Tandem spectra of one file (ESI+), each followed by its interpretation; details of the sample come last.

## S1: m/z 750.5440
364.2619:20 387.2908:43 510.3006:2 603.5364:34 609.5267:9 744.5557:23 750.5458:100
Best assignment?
C43H77NO7P+; most likely C43H76NO7P as [M+H]+. No structure assigned. Class: Glycerophospholipids. Confidence 0.82. tR 415 s.
Annotated peaks: 364.2619 C18H39NO4P+; 387.2908 C25H39O3+; 510.3006 C27H45NO6P+; 603.5364 C39H71O4+; 609.5267 C41H69O3+; 750.5458 C43H77NO7P+ precursor

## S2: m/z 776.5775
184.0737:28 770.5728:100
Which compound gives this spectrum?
Ion formula probably C42H83NO9P+. Much of the strong signal is not assigned to this ion. tR 362 s.

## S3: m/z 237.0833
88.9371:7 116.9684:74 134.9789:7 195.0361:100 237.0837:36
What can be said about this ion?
Probably not a sample metabolite as such: calcium adduct ion, CaC8H21O3S+. Confidence 0.93. tR 441 s.

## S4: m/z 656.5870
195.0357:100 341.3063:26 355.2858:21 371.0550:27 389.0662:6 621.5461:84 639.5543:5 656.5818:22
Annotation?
Ion formula probably C39H78NO6+. A better scan would help confirm this. Confidence 0.79. tR 419 s.
Annotated peaks: 341.3063 C21H41O3+; 355.2858 C21H39O4+; 621.5461 C39H73O5+ (loss of H2O + NH3); 639.5543 C39H75O6+ (loss of NH3); 656.5818 C39H78NO6+ precursor

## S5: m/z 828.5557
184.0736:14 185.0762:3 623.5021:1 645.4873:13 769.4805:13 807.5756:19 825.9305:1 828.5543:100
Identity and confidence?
Ion formula probably C46H80NNaO8P+. Class: Glycerophospholipids. Confidence 0.76. tR 352 s.
Annotated peaks: 769.4805 C43H71NaO8P+ (loss of C3H9N); 828.5543 C46H80NNaO8P+ precursor

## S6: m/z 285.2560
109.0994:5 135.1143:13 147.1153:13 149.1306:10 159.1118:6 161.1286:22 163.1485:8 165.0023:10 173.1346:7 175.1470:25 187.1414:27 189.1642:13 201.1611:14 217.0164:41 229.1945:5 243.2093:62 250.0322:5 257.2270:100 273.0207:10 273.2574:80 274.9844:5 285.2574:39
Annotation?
Ion formula probably C21H33+. A better scan would help confirm this. tR 634 s.

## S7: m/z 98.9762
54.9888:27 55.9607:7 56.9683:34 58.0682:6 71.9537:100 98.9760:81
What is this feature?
Reads as inorganic or metal-containing ion. Confidence 0.80. tR 805 s.

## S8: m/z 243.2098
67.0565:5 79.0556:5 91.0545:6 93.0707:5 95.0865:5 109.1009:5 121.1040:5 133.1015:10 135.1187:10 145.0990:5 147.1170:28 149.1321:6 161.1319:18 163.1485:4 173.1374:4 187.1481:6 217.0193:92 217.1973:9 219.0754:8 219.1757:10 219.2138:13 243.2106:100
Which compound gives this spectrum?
Ion formula probably C18H27+. A better scan would help confirm this. tR 634 s.

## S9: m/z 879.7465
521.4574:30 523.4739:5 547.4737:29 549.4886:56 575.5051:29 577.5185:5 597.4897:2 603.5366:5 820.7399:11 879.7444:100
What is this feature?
Ion formula probably C57H99O6+. tR 604 s.
Annotated peaks: 521.4574 C33H61O4+; 523.4739 C33H63O4+; 547.4737 C35H63O4+; 549.4886 C35H65O4+; 575.5051 C37H67O4+; 577.5185 C37H69O4+; 597.4897 C39H65O4+; 603.5366 C39H71O4+; 879.7444 C57H99O6+ precursor

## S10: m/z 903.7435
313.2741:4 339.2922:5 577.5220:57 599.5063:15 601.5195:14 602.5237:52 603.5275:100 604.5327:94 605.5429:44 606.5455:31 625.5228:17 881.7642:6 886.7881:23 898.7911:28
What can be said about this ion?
Composition C57H100NaO6+; not identified further. This ion alone may not settle the call. tR 622 s.

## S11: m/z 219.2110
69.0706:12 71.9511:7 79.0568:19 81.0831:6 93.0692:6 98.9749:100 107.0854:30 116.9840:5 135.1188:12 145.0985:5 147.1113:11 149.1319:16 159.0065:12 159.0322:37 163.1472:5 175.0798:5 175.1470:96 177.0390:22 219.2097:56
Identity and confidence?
Ion formula probably C16H27+. May be an in-source fragment. tR 643 s.

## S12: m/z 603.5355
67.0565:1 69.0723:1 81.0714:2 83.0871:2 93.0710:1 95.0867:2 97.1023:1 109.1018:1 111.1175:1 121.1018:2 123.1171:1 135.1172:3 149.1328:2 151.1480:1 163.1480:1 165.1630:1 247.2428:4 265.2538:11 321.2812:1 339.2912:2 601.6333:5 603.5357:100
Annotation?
Ion formula probably C39H71O4+. Class: Glycerolipids. Confidence 0.85. tR 635 s.
Annotated peaks: 93.0710 C7H9+; 95.0867 C7H11+; 97.1023 C7H13+; 109.1018 C8H13+; 111.1175 C8H15+; 121.1018 C9H13+; 123.1171 C9H15+; 135.1172 C10H15+; 149.1328 C11H17+; 151.1480 C11H19+; 163.1480 C12H19+; 247.2428 C18H31+; 265.2538 C18H33O+; 321.2812 C21H37O2+; 339.2912 C21H39O3+; 603.5357 C39H71O4+ precursor

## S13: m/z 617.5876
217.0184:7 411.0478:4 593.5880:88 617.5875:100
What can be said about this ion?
Tentative formulas, best first: C41H77O3+ (score 0.73, explains 52%). The first would be C41H76O3 as [M+H]+. tR 674 s.

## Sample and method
Source: Mus musculus
Study design: Agouti mouse dams were fed control, Mediterranean or western diets before and during pregnancy and lactation. Plasma lipidomics of offspring at about 10 months of age tests whether prenatal diet changes lipid composition and metabolic risk.
Run details: treatment: western diet (maternal); method: QTOF positive mode; time: 10.4 months of age; material: plasma
Dataset: Metabolomics Workbench ST000779 - GNPS - Lipidomics pilot project for mice exposure to bisphenol A and high fat diets
MassIVE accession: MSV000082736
